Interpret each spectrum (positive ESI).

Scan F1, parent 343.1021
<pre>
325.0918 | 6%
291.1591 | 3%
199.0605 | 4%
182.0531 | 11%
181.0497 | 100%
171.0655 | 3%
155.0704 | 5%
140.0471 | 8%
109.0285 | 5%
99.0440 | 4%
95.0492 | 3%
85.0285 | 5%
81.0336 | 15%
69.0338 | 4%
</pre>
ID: Tentatively COc1cc(C(=O)OCC2OC(O)C(O)C(O)C2O)cc(OC)c1O or a related isomer (C15H20O10, [M+H-H2O]+). Class: Tannins. (p = 0.57). Observed at 188 s.
Peak assignments: 69.0338 C4H5O+ | 81.0336 C5H5O+ | 85.0285 C4H5O2+ | 109.0285 C6H5O2+ | 155.0704 C8H11O3+ | 181.0497 C9H9O4+ | 325.0918 C15H17O8+ (H2O lost)
Structure candidates for C15H20O10 [M+H-H2O]+, most likely first: COc1cc(C(=O)OCC2OC(O)C(O)C(O)C2O)cc(OC)c1O: 0.57 | Benzoic acid + 1O, 2MeO, O-Hex, COc1cc(C(=O)OC2OC(CO)C(O)C(O)C2O)cc(OC)c1O: 0.05 | other: 0.38

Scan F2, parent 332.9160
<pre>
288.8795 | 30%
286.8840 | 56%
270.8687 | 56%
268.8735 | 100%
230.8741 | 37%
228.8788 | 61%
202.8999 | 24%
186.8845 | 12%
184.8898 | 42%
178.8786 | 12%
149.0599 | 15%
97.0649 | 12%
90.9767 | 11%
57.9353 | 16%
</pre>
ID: Reads as inorganic or metal-containing ion. (p = 0.80). Observed at 501 s.

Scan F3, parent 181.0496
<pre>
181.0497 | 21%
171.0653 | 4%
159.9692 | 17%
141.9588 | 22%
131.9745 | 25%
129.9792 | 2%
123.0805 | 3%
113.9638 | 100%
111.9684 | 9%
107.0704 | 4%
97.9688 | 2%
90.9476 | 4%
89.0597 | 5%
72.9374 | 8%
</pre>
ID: Ion formula C9H9O4+; adduct and structure open. Some main peaks are unassigned, so the spectrum may be mixed. Observed at 170 s.

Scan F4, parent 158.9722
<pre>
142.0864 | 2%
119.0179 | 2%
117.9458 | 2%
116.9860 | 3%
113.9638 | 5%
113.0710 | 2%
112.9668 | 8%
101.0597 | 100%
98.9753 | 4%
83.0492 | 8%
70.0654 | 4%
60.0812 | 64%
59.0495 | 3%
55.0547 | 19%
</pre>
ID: Unknown. Observed at 15 s.

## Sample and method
Organism or sample type: Homo sapiens
Mass spectrometer: Q Exactive
Preparation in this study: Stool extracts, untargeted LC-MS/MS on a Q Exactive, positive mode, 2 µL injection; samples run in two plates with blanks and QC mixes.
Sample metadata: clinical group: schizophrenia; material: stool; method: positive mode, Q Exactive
Data set: Schizophrenia and aging study
